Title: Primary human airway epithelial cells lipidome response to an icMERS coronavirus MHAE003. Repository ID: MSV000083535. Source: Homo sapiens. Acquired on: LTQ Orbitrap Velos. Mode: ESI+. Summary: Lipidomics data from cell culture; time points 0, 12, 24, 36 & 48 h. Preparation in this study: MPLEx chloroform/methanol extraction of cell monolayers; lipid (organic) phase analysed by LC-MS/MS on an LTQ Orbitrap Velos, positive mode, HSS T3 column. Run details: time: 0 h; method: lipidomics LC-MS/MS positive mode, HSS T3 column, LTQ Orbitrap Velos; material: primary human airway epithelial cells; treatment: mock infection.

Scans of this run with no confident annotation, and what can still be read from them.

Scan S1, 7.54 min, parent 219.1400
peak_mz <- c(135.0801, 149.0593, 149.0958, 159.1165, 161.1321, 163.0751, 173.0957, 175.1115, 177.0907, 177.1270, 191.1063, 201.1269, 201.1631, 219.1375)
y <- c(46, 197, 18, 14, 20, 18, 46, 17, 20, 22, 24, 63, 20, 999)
Ion C14H19O2+, likely [M+H]+ of C14H18O2; structure open.
Annotated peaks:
- 135.0801 C9H11O+
- 149.0593 C9H9O2+
- 149.0958 C10H13O+
- 159.1165 C12H15+
- 161.1321 C12H17+
- 163.0751 C10H11O2+
- 173.0957 C12H13O+
- 175.1115 C12H15O+
- 177.0907 C11H13O2+
- 177.1270 C12H17O+
- 191.1063 C12H15O2+
- 201.1269 C14H17O+
- 219.1375 C14H19O2+ precursor

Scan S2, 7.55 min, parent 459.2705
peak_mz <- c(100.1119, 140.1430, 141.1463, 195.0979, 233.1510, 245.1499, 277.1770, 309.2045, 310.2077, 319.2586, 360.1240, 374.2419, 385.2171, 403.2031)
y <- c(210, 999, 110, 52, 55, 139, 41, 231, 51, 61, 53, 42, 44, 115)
Small ions: 140.1430 C9H18N+, 100.1119 C6H14N+. No confident formula. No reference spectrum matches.

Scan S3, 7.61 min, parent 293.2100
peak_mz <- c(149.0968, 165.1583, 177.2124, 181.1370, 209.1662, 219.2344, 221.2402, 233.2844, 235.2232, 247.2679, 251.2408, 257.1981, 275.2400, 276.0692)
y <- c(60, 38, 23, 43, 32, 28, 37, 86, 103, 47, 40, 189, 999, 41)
Ion formula C18H29O3+; adduct and structure open. This scan alone may not settle the call. Some main peaks are unassigned, so the spectrum may be mixed.

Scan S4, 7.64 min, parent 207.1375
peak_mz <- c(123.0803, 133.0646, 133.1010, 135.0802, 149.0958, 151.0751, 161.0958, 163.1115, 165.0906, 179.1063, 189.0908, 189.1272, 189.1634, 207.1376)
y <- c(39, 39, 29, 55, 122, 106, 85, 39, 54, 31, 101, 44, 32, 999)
Ion C13H19O2+, likely [M+H]+ of C13H18O2; structure open.
Annotated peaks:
- 123.0803 C8H11O+
- 133.0646 C9H9O+
- 133.1010 C10H13+
- 135.0802 C9H11O+
- 149.0958 C10H13O+
- 151.0751 C9H11O2+
- 161.0958 C11H13O+
- 163.1115 C11H15O+
- 165.0906 C10H13O2+
- 179.1063 C11H15O2+
- 189.1272 C13H17O+
- 207.1376 C13H19O2+ precursor

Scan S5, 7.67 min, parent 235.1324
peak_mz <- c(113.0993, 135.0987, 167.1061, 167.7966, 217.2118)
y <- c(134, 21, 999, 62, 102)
Ion formula probably C14H19O3+.
Annotated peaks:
- 167.1061 C10H15O2+

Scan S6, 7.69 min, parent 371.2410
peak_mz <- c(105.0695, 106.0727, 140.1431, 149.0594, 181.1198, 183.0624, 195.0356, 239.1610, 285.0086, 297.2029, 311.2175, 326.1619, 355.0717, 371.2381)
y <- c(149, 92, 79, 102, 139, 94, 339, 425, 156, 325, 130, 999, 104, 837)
Small ions: 140.1431 C9H18N+, 105.0695 C8H9+. No confident formula. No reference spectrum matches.

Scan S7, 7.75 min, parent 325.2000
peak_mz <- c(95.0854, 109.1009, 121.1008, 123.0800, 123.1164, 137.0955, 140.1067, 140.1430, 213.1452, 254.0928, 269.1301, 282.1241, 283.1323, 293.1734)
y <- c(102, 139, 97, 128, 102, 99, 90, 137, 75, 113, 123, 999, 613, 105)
Neutral losses: CH4O to 293.1734. Small ions: 140.1430 C9H18N+, 123.1164 C9H15+, 121.1008 C9H13+, 109.1009 C8H13+, 95.0854 C7H11+. No confident formula. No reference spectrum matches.

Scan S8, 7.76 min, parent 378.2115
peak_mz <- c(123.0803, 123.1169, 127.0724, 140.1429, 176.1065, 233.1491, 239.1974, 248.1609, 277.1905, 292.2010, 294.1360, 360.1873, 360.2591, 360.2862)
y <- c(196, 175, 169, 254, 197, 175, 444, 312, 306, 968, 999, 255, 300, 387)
Ion formula probably C17H32NO8+. The call may need more than this one scan.

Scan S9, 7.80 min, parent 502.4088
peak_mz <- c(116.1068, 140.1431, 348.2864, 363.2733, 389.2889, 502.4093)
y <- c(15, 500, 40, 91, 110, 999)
Candidate ion formulas, none certain: C28H56NO6+ (100% of fragment height). Under C28H56NO6+: assigned ions: 389.2889 C21H41O6+, 363.2733 C19H39O6+, 140.1431 C9H18N+. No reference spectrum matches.

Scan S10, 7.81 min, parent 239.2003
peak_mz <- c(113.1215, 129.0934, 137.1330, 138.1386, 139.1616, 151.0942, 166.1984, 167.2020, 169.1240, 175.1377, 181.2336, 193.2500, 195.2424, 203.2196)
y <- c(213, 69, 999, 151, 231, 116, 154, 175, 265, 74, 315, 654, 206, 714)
Ion formula probably C15H27O2+. Some main peaks are unassigned, so the spectrum may be mixed.

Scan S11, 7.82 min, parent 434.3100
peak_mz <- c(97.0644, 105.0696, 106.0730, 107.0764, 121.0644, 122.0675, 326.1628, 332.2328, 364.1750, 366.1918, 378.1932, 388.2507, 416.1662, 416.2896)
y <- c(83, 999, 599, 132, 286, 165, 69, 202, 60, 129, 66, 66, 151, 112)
Ion formula probably C23H40N5O3+. This ion alone may not settle the call.
Annotated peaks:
- 97.0644 C6H9O+
- 105.0696 C8H9+
- 121.0644 C8H9O+
- 332.2328 C19H30N3O2+

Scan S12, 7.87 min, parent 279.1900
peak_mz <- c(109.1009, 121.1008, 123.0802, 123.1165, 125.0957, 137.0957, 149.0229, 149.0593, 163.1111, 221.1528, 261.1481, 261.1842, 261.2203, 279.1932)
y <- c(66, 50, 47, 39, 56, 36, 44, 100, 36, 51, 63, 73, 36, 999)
Small ions: 123.1165 C9H15+, 121.1008 C9H13+, 109.1009 C8H13+. No confident formula. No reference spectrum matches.

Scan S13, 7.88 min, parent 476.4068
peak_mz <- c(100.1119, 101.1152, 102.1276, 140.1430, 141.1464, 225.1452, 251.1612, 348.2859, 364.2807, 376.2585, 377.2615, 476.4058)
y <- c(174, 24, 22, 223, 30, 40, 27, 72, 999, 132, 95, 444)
Small ions: 140.1430 C9H18N+, 100.1119 C6H14N+. No confident formula. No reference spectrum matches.

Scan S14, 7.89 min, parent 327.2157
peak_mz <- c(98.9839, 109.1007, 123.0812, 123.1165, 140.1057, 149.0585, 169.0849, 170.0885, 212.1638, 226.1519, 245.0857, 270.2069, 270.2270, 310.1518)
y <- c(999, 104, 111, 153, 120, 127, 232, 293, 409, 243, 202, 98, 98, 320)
Small ions: 123.1165 C9H15+, 123.0812 C8H11O+, 109.1007 C8H13+. No confident formula. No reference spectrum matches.

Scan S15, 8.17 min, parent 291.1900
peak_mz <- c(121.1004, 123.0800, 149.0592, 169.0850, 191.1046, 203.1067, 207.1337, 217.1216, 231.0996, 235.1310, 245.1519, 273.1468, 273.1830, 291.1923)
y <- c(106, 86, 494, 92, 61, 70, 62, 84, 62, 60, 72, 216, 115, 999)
Small ions: 121.1004 C9H13+. No confident formula. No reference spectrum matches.

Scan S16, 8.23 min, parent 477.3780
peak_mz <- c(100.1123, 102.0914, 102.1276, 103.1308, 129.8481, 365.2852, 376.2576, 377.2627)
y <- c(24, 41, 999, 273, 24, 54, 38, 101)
Small ions: 102.1276 C6H16N+. Candidate ion formulas, none certain: C27H49N4O3+ (56% of fragment height). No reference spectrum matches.

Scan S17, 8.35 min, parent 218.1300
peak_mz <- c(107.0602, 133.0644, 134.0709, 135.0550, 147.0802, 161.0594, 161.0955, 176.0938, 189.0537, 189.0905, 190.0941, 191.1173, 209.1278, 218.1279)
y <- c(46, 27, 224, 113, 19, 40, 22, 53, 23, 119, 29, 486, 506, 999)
Ion formula probably C12H16N3O+.
Annotated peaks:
- 107.0602 C6H7N2+
- 133.0644 C9H9O+
- 134.0709 C7H8N3+
- 135.0550 C7H7N2O+
- 161.0955 C11H13O+
- 176.0938 C10H12N2O+•
- 189.0905 C10H11N3O+•
- 191.1173 C11H15N2O+
- 218.1279 C12H16N3O+ precursor

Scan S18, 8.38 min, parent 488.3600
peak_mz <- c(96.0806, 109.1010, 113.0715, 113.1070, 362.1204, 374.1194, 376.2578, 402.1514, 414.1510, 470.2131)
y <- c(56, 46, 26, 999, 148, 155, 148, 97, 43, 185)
Small ions: 113.1070 C6H13N2+, 96.0806 C6H10N+. No confident formula. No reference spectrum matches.

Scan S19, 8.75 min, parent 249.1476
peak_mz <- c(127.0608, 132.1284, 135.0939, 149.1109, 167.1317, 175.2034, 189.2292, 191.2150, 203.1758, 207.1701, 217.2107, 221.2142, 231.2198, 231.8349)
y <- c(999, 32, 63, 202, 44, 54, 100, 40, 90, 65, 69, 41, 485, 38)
Ion formula C15H21O3+; adduct and structure open. This scan alone may not settle the call. Some main peaks are unassigned, so the spectrum may be mixed.

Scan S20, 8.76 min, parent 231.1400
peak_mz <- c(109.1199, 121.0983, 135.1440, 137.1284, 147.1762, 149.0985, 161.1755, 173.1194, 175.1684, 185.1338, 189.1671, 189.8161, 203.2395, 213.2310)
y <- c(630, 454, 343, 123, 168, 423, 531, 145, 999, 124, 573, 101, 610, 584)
Neutral losses: CH2O2 to 185.1338. No confident formula. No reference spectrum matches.

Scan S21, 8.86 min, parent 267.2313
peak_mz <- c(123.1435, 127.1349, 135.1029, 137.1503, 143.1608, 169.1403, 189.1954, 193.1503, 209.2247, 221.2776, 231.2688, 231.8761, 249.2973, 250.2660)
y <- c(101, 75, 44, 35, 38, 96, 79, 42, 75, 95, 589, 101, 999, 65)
Ion formula probably C17H31O2+. This scan alone may not settle the call. Some main peaks are unassigned, so the spectrum may be mixed.

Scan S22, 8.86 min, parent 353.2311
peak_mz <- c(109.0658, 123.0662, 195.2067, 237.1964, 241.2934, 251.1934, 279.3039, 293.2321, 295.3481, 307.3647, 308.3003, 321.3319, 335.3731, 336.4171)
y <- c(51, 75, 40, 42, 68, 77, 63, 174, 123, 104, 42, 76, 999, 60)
Ion formula C20H33O5+; adduct and structure open. This scan alone may not settle the call. Some main peaks are unassigned, so the spectrum may be mixed.

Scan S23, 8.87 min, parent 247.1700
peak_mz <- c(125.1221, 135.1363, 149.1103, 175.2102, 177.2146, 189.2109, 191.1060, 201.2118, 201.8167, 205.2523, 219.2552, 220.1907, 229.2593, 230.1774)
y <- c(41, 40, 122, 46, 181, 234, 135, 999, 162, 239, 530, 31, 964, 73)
Ion formula C16H23O2+; adduct and structure open. This scan alone may not settle the call. Some main peaks are unassigned, so the spectrum may be mixed.

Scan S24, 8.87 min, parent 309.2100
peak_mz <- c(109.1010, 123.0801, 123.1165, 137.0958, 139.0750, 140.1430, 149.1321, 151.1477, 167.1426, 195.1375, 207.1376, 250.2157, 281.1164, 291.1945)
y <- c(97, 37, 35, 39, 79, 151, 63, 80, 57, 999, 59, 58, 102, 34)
Small ions: 151.1477 C11H19+, 149.1321 C11H17+, 140.1430 C9H18N+, 109.1010 C8H13+. No confident formula. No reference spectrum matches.

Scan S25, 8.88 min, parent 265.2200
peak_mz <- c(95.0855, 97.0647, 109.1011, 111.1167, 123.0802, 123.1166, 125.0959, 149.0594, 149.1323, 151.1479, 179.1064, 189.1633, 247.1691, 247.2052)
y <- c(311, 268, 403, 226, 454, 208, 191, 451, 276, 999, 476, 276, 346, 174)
No confident formula. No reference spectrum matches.

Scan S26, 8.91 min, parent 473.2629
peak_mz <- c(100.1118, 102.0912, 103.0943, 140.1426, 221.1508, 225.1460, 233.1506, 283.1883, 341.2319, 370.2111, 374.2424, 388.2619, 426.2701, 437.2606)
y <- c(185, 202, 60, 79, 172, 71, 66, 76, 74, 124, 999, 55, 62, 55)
Small ions: 140.1426 C9H18N+, 100.1118 C6H14N+. No confident formula. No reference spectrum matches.

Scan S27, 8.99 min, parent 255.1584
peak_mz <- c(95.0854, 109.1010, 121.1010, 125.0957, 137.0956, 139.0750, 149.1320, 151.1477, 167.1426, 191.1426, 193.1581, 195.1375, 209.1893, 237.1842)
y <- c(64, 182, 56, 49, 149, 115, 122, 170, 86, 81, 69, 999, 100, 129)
Ion C14H23O4+, likely [M+H]+ of C14H22O4; structure open.
Annotated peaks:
- 95.0854 C7H11+
- 109.1010 C8H13+
- 121.1010 C9H13+
- 125.0957 C8H13O+
- 137.0956 C9H13O+
- 139.0750 C8H11O2+
- 149.1320 C11H17+
- 151.1477 C11H19+
- 167.1426 C11H19O+
- 191.1426 C13H19O+
- 193.1581 C13H21O+
- 195.1375 C12H19O2+

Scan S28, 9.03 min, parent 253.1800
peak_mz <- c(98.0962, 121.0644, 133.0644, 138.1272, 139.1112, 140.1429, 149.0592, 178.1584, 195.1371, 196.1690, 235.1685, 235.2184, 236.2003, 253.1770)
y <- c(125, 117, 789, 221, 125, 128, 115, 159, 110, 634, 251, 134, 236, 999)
No confident formula. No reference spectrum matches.

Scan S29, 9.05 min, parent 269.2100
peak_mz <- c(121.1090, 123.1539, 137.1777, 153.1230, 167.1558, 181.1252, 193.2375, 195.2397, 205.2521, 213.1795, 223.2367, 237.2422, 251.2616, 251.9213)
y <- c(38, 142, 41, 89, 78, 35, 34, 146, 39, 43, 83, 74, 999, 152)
Ion formula C16H29O3+; adduct and structure open. This scan alone may not settle the call. Some main peaks are unassigned, so the spectrum may be mixed.
